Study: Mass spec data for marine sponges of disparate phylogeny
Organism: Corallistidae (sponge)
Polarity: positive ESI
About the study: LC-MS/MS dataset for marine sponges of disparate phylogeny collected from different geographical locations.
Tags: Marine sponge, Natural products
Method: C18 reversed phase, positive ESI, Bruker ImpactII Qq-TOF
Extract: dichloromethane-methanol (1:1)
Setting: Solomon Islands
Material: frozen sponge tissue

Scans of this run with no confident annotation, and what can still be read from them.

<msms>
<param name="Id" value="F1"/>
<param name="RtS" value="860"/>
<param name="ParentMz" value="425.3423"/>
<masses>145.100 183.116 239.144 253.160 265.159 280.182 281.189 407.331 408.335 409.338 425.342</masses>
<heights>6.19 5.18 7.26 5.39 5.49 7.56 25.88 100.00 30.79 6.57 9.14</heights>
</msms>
Neutral losses: H2O to 407.331. Tentative composition C29H45O2+. Confidence 0.86.

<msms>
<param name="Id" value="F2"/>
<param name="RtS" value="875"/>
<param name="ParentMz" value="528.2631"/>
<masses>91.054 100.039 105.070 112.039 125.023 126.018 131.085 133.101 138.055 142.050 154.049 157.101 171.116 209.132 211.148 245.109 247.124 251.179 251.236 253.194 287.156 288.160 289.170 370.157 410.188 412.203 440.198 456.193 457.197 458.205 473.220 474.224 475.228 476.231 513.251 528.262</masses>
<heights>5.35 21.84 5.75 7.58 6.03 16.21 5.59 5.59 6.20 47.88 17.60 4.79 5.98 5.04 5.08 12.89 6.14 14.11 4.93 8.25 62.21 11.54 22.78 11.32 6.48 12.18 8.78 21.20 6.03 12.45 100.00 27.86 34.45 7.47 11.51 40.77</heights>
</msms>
Low-mass fragments fit 142.050 C6H8NO3+, 126.018 C5H4NO3+, 112.039 C5H6NO2+, 105.070 C8H9+, 100.039 C4H6NO2+.

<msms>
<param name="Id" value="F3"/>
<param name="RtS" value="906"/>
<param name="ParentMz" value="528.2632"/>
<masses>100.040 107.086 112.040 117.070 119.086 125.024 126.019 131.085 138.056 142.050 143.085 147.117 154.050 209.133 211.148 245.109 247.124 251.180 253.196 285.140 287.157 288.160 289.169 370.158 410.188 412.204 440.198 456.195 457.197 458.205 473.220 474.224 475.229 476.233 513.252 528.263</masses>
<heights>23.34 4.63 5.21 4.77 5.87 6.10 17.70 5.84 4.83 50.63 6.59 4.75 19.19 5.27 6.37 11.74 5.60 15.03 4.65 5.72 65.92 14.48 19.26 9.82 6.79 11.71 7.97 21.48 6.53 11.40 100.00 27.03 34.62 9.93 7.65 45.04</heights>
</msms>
Low-mass fragments fit 143.085 C11H11+, 142.050 C6H8NO3+, 126.019 C5H4NO3+, 125.024 C6H5O3+, 100.040 C4H6NO2+.

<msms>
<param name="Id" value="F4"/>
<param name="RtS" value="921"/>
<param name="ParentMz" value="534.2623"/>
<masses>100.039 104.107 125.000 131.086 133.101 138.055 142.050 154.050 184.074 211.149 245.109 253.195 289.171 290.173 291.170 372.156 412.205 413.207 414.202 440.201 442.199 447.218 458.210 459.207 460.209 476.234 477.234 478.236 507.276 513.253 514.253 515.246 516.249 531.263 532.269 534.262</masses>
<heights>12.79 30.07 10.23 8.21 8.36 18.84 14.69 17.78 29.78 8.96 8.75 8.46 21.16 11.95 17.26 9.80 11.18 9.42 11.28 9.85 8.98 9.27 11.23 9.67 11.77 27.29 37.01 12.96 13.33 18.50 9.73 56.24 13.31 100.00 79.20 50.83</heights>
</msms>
Low-mass fragments fit 142.050 C6H8NO3+, 133.101 C10H13+, 131.086 C10H11+, 104.107 C5H14NO+, 100.039 C4H6NO2+. Often a marker: 104.107 (choline); isomers are possible.

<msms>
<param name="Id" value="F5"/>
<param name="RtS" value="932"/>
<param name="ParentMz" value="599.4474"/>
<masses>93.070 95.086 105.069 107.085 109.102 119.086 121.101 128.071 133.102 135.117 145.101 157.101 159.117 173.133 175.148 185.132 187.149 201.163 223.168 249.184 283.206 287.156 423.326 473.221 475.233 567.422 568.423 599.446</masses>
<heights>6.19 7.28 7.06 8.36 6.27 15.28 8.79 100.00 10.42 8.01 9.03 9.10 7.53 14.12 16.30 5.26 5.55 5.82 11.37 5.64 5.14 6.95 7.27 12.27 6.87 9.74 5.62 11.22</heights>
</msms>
Low-mass fragments fit 173.133 C13H17+, 157.101 C12H13+, 145.101 C11H13+, 133.102 C10H13+, 119.086 C9H11+.

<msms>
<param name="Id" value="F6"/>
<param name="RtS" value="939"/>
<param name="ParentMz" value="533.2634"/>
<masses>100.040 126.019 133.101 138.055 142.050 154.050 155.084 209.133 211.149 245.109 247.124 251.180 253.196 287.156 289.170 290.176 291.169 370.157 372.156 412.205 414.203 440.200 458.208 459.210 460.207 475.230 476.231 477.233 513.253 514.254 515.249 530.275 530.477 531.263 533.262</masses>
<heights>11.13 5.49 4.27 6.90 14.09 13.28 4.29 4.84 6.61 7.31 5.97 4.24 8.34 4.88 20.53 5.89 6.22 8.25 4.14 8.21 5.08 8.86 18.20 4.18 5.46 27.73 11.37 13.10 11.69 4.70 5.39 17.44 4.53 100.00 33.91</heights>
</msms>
Low-mass fragments fit 142.050 C6H8NO3+, 126.019 C5H4NO3+, 100.040 C4H6NO2+.

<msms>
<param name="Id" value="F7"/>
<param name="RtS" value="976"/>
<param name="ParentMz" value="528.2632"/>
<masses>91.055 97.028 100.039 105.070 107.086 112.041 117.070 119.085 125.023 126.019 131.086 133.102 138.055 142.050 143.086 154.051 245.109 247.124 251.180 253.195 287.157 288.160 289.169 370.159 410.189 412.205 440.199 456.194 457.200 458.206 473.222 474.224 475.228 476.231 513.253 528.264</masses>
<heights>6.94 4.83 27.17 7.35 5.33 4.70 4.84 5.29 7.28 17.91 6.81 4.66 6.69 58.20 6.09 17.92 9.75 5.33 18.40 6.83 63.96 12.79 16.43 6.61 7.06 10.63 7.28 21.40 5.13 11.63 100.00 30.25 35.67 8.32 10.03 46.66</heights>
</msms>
Low-mass fragments fit 154.051 C7H8NO3+, 142.050 C6H8NO3+, 126.019 C5H4NO3+, 105.070 C8H9+, 100.039 C4H6NO2+.

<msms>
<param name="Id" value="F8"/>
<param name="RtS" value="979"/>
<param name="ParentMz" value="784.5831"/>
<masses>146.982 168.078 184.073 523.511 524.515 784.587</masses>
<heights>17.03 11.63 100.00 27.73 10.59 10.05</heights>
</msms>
Ion C44H83NO8P+, likely [M+H]+ of C44H82NO8P; structure open. Likely class: Glycerophospholipids. Confidence 0.82.

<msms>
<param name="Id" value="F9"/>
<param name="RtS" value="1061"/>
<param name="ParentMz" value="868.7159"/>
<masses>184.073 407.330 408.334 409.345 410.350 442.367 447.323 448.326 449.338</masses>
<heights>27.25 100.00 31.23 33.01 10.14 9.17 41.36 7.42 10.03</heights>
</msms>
Probably PE 46:1, C51H100NO8P, as [M+H-H2O]+. Confidence 0.73.

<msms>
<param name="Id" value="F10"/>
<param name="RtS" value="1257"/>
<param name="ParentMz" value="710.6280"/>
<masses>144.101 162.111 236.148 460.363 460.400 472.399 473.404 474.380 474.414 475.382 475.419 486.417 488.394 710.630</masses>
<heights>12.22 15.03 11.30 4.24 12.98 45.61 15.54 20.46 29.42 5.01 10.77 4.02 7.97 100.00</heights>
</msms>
Tentative composition C43H84NO6+. Confidence 0.54.

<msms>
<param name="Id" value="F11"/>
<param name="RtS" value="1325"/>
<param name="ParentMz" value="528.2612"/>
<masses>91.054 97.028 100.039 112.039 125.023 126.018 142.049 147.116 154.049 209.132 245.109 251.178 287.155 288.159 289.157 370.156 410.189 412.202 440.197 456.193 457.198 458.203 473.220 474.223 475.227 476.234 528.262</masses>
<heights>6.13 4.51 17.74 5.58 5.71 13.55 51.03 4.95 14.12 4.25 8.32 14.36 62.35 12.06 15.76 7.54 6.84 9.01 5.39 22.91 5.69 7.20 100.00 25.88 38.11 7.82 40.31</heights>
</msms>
Low-mass fragments fit 126.018 C5H4NO3+, 100.039 C4H6NO2+, 91.054 C7H7+.

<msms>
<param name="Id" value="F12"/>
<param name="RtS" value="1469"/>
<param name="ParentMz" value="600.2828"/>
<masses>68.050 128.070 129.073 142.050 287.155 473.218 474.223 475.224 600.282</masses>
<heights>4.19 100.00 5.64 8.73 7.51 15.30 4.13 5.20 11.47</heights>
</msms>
Low-mass fragments fit 142.050 C6H8NO3+. Ranked ion formulas (unconfirmed): C27H47NNaO10S+ 0.08.

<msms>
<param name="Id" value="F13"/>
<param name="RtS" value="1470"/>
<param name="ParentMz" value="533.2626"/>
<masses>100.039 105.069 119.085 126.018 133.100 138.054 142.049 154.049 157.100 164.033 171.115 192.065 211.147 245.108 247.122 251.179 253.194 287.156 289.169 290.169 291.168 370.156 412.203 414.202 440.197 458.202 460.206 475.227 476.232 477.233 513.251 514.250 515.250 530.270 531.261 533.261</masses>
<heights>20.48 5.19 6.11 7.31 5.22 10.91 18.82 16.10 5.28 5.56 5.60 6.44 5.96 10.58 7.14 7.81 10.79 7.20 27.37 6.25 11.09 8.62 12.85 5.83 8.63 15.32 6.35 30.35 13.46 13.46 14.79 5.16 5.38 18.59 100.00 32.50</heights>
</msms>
Low-mass fragments fit 142.049 C6H8NO3+, 126.018 C5H4NO3+, 119.085 C9H11+, 105.069 C8H9+, 100.039 C4H6NO2+.

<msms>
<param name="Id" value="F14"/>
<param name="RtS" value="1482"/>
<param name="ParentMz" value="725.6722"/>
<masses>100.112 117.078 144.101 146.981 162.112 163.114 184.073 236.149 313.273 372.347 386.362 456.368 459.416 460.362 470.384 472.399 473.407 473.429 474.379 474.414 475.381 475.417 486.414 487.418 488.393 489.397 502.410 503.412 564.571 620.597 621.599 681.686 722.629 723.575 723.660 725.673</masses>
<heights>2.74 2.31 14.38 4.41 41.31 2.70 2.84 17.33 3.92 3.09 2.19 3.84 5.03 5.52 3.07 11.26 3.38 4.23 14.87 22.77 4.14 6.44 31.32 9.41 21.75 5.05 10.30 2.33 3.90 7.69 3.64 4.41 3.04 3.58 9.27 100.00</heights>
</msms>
Neutral losses: CO2 to 681.686. Low-mass fragments fit 100.112 C6H14N+.

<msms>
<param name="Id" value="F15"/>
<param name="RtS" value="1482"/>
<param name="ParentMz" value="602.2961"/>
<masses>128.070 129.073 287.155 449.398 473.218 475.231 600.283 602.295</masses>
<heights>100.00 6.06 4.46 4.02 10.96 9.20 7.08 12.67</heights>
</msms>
Ranked ion formulas (unconfirmed): C27H49NNaO10S+ 0.18.

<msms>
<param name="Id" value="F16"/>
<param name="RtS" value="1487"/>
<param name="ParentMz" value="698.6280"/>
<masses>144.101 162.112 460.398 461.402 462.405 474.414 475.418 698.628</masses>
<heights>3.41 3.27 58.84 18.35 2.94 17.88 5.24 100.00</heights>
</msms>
Tentative composition C42H84NO6+.
